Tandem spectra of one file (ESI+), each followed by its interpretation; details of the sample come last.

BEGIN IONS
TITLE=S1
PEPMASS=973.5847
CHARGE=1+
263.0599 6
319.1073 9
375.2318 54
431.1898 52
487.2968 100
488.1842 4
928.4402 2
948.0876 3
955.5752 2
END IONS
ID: Best ion formula, uncertain: C58H87O8P2+. Another ion of the same compound would help confirm this. Confidence 0.72. Observed at 637 s.

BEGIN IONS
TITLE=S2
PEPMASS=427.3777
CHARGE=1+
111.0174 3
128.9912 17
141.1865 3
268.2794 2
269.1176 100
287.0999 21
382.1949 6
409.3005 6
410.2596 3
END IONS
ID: The ion is C26H51O4+. This scan alone may not settle the call. Some main peaks are unassigned, so the spectrum may be mixed. Observed at 567 s.

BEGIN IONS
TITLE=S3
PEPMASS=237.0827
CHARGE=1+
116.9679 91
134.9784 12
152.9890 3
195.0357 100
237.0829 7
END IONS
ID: Reads as calcium adduct ion (CaC8H21O3S+). Confidence 0.93. Observed at 571 s.

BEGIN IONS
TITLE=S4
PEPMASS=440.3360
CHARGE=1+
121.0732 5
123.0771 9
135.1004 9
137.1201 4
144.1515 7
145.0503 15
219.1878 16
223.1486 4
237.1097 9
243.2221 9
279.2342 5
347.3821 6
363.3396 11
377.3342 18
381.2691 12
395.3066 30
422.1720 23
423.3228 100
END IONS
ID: Best ion formula, uncertain: C25H46NO5+. This scan alone may not settle the call. Observed at 700 s.

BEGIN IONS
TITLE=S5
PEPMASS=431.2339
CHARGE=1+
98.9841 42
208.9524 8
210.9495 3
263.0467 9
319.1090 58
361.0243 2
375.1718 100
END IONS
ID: Mass differences fit C4H8 to 375.1718. Ranked ion formulas (unconfirmed): C25H36O4P+ 0.23. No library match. Observed at 672 s.

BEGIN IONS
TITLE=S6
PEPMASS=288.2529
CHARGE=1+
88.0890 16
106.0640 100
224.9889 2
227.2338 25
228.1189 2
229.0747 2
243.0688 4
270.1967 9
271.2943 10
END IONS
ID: Best ion formula, uncertain: C16H34NO3+. This scan alone may not settle the call. Observed at 584 s.

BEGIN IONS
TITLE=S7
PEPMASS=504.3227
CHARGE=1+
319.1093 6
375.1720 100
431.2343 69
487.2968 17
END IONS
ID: Mass differences fit NH3 to 487.2968. Best ion formula, uncertain: C29H47NO4P+. Confidence 0.59. Observed at 656 s.
Structure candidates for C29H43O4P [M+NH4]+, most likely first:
- 0.46 CC(C)(C)c1cc2c(c(C(C)(C)C)c1)OP(=O)(O)Oc1c(cc(C(C)(C)C)cc1C(C)(C)C)C2
- 0.54 none of these

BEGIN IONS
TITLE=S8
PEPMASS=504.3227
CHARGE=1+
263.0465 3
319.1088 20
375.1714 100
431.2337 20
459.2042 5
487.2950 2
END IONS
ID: Ion C29H47NO4P+, likely [M+NH4]+ of C29H43O4P; structure open. Confidence 0.74. Observed at 600 s.
Structure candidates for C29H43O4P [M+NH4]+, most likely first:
- 0.49 CC(C)(C)c1cc2c(c(C(C)(C)C)c1)OP(=O)(O)Oc1c(cc(C(C)(C)C)cc1C(C)(C)C)C2
- 0.51 none of these

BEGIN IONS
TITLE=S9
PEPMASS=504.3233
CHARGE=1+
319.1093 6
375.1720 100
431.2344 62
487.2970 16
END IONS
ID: Mass differences fit NH3 to 487.2970. Best ion formula, uncertain: C29H47NO4P+. Confidence 0.59. Observed at 719 s.
Structure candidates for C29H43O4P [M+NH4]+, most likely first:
- 0.46 CC(C)(C)c1cc2c(c(C(C)(C)C)c1)OP(=O)(O)Oc1c(cc(C(C)(C)C)cc1C(C)(C)C)C2
- 0.54 none of these

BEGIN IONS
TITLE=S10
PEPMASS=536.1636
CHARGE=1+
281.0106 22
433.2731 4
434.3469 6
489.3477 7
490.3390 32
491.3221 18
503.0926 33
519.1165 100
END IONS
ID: Likely siloxane background ion. This scan alone may not settle the call. Confidence 0.93. Observed at 729 s.

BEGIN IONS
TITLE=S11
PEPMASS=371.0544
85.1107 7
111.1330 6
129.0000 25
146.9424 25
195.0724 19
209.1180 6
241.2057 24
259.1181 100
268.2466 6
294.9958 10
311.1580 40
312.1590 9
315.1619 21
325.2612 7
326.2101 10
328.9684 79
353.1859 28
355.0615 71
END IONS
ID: Likely metal adduct ion. This scan alone may not settle the call. Confidence 0.71. Observed at 594 s.

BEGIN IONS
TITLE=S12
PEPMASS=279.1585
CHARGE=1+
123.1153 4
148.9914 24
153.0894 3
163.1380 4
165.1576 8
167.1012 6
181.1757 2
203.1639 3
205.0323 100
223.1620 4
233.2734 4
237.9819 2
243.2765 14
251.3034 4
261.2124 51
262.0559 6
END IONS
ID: The ion is C16H23O4+. This scan alone may not settle the call. Some main peaks are unassigned, so the spectrum may be mixed. Observed at 724 s.

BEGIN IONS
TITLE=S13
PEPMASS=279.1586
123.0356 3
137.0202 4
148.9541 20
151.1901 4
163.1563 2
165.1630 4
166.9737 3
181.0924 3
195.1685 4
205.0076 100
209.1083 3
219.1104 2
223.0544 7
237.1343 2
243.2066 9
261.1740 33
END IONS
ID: The ion is C16H23O4+. This scan alone may not settle the call. Some main peaks are unassigned, so the spectrum may be mixed. Observed at 660 s.

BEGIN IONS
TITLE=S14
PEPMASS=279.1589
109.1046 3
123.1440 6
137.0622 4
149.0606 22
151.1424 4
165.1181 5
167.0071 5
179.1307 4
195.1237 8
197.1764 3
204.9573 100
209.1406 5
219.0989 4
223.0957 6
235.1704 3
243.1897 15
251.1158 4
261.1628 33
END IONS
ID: The ion is C16H23O4+. This scan alone may not settle the call. Some main peaks are unassigned, so the spectrum may be mixed. Observed at 589 s.

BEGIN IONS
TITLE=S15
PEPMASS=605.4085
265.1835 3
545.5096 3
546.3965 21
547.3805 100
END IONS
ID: Ranked ion formulas (unconfirmed): C41H53N2O2+ 0.10. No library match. Observed at 624 s.

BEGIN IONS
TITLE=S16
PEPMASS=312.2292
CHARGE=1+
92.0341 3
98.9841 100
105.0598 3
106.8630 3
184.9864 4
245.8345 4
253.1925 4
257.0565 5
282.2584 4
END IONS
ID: Best ion formula, uncertain: C14H35NO4P+. This scan alone may not settle the call. Confidence 0.71. Observed at 715 s.

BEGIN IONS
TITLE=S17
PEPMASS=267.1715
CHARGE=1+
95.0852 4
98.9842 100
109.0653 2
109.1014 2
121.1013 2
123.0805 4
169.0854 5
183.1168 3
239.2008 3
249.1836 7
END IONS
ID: Likely Tributyl phosphate, CCCCOP(=O)(OCCCC)OCCCC or a close isomer (C12H27O4P, [M+H]+). Likely class: Organic phosphoric acids and derivatives. Confidence 0.74. Observed at 711 s.
Structure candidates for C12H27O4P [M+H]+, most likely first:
- 0.33 Tributyl phosphate, CCCCOP(=O)(OCCCC)OCCCC
- 0.67 none of these

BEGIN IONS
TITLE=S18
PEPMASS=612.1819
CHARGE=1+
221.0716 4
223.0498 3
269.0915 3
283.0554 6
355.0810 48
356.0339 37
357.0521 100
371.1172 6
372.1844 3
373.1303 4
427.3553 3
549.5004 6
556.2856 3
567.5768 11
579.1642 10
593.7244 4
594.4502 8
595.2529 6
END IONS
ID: Likely siloxane background ion. This scan alone may not settle the call. Confidence 0.93. Observed at 576 s.

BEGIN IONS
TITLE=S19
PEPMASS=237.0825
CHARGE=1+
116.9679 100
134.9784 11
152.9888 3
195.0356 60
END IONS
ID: Reads as calcium adduct ion (CaC8H21O3S+). Confidence 0.93. Observed at 637 s.

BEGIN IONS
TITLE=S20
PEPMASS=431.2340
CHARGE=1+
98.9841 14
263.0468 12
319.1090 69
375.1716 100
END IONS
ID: Mass differences fit C4H8 to 375.1716. Ranked ion formulas (unconfirmed): C25H36O4P+ 0.27. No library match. Observed at 733 s.

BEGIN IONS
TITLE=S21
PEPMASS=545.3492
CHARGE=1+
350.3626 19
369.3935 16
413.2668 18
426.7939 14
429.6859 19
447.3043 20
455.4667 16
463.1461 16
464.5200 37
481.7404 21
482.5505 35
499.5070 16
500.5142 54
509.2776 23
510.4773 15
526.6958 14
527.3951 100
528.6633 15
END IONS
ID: Best ion formula, uncertain: C31H50N2O4P+. Another ion of the same compound would help confirm this. Some main peaks are unassigned, so the spectrum may be mixed. Observed at 597 s.

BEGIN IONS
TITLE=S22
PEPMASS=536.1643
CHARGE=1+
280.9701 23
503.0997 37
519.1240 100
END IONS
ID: Likely siloxane background ion. This scan alone may not settle the call. Confidence 0.93. Observed at 587 s.

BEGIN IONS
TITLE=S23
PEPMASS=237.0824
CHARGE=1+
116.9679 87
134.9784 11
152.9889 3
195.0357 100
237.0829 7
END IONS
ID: Reads as calcium adduct ion (CaC8H21O3S+). Confidence 0.93. Observed at 695 s.

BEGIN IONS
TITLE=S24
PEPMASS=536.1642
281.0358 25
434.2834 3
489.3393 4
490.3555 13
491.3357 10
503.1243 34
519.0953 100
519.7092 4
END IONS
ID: Likely siloxane background ion. This scan alone may not settle the call. Confidence 0.93. Observed at 663 s.

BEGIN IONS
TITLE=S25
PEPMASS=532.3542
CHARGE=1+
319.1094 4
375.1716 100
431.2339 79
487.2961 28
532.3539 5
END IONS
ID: Mass differences fit C2H7N to 487.2961. Ranked ion formulas (unconfirmed): C31H51NO4P+ 0.30. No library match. Observed at 590 s.

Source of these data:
Organism: Mus musculus
Instrument: LTQ Orbitrap Velos Pro
Run details: material: lung; method: lipidomics LC-MS/MS positive mode, LTQ Orbitrap Velos Pro; time: 2 days
Study: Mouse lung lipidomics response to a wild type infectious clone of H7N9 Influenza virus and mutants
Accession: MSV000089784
